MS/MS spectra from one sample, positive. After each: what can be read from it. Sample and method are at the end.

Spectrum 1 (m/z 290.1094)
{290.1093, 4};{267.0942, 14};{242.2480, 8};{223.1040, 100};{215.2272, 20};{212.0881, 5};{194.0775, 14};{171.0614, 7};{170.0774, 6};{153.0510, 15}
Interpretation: No confident formula. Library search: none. tR 11.7 min. Energy setting: 35.

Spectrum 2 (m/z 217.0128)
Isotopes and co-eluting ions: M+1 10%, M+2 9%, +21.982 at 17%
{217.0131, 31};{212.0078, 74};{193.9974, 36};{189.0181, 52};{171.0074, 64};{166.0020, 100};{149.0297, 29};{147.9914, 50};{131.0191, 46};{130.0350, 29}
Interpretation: Precursor loses CO to 189.0181, CH2O2 to 171.0074. No confident formula. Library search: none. tR 11.7 min. Energy setting: 35.

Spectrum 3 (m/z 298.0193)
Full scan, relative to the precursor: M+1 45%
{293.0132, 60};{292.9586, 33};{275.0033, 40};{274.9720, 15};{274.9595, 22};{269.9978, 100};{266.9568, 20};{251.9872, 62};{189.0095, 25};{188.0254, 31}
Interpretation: Likely iron adduct ion: FeC11H16NO3S+. Confidence 0.56. tR 11.8 min. Energy setting: 35.

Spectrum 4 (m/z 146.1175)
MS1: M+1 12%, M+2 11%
{146.1176, 20} <C7H16NO2+ (precursor)>;{123.9644, 3};{87.0446, 100} <C4H7O2+>;{60.0816, 6} <C3H10N+>
Interpretation: Tentatively Acetylcholine, CC(=O)OCC[N+](C)(C)C or a related isomer (C7H16NO2, [M]+). Class: Organonitrogen compounds. Confidence 0.53. tR 11.8 min. Energy setting: 35.
Possible structures for C7H16NO2 [M]+ (probability): Acetylcholine, CC(=O)OCC[N+](C)(C)C 0.36; Deoxycarnitine, C[N+](C)(C)CCCC(=O)O 0.05; other 0.59

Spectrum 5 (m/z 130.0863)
{130.0863, 20} <C6H12NO2+ (precursor)>;{112.0760, 56} <C6H10NO+>;{87.0446, 36} <C4H7O2+>;{86.0969, 7} <C5H12N+>;{84.0814, 19} <C5H10N+>;{84.0450, 100} <C4H6NO+>;{74.0972, 18} <C4H12N+>;{69.0341, 12} <C4H5O+>;{57.0706, 11} <C4H9+>;{56.0502, 7} <C3H6N+>
Interpretation: C6H12NO2+; most likely C6H11NO2 as [M+H]+. No structure assigned. Confidence 0.81. The spectrum may be mixed. tR 11.9 min. Energy setting: 35.

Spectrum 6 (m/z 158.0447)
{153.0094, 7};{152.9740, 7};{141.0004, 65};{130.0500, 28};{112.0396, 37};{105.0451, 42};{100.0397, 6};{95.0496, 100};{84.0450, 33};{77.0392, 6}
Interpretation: The ion is C6H8NO4+. The spectrum may be mixed. tR 12.1 min. Energy setting: 35.

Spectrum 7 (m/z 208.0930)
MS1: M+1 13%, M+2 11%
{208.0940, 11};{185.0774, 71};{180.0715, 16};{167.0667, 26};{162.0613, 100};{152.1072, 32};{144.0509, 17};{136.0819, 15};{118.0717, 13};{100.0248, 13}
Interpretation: Small ions: 152.1072 C9H14NO+. No confident formula. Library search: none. tR 12.1 min. Energy setting: 35.

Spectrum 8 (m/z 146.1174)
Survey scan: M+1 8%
{146.1175, 18} <C7H16NO2+ (precursor)>;{87.0446, 100} <C4H7O2+>;{60.0815, 6} <C3H10N+>
Interpretation: Tentatively Acetylcholine, CC(=O)OCC[N+](C)(C)C or a related isomer (C7H16NO2, [M]+). Class: Organonitrogen compounds. Confidence 0.53. tR 12.2 min. Energy setting: 35.
Possible structures for C7H16NO2 [M]+ (probability): Acetylcholine, CC(=O)OCC[N+](C)(C)C 0.36; Deoxycarnitine, C[N+](C)(C)CCCC(=O)O 0.05; other 0.59

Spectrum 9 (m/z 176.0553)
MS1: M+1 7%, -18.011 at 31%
{158.0449, 49} <C6H8NO4+>;{140.0343, 27} <C6H6NO3+>;{130.0500, 41} <C5H8NO3+>;{112.0396, 100} <C5H6NO2+>;{101.0238, 60} <C4H5O3+>;{100.0398, 10} <C4H6NO2+>;{84.0450, 35} <C4H6NO+>;{76.0400, 53} <C2H6NO2+>;{73.0291, 11} <C3H5O2+>;{55.0187, 5} <C3H3O+>
Interpretation: [M+H]+ of C6H9NO5; best candidate, uncertain: succinylglycine, O=C(O)CCC(=O)NCC(=O)O. Class: Carboxylic acids and derivatives. Confidence 0.68. tR 12.2 min. Energy setting: 35.
Possible structures for C6H9NO5 [M+H]+ (probability): succinylglycine, O=C(O)CCC(=O)NCC(=O)O 0.68; other 0.32

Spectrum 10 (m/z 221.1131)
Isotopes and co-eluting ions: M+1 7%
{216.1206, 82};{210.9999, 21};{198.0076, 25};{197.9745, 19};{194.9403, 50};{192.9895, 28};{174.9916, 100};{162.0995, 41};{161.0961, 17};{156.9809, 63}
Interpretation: No confident formula. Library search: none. tR 12.2 min. Energy setting: 35.

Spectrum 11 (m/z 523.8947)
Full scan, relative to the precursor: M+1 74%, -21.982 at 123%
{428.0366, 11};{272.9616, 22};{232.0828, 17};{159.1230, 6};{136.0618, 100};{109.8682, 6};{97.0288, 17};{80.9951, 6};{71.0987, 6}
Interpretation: Small ions: 136.0618 C5H6N5+, 97.0288 C5H5O2+. Possible markers: 136.0618 (protonated adenine). No confident formula. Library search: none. tR 12.3 min. Energy setting: 35.

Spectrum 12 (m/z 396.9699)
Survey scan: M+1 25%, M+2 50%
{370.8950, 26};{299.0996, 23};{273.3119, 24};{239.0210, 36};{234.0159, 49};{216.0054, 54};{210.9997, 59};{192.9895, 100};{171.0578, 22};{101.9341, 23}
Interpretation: No confident formula. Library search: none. tR 12.3 min. Energy setting: 35.

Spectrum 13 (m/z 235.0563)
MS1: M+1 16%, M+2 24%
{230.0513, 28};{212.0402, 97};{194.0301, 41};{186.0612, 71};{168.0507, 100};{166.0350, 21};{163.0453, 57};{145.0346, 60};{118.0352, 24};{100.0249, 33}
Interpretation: No confident formula. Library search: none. tR 12.3 min. Energy setting: 35.

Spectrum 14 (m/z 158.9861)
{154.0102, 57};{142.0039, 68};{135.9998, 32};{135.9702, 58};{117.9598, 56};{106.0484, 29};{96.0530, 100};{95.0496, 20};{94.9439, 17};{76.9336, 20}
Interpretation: No confident formula. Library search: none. tR 12.4 min. Energy setting: 35.

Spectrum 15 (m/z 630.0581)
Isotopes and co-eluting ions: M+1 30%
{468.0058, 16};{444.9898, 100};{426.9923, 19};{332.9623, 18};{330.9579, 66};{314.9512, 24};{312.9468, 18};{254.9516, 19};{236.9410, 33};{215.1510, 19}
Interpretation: Precursor loses C6H10O5 to 468.0058. No confident formula. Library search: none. tR 12.5 min. Energy setting: 35.

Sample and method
Instrument: Q Exactive
Sample metadata: method: HILIC positive mode DDA; run type: standard; material: standard mix of compounds in water; chromatography: HILIC; SeQuant ZIC- pHILIC (150 x 2.1mm,5um); sample source: Standards
Data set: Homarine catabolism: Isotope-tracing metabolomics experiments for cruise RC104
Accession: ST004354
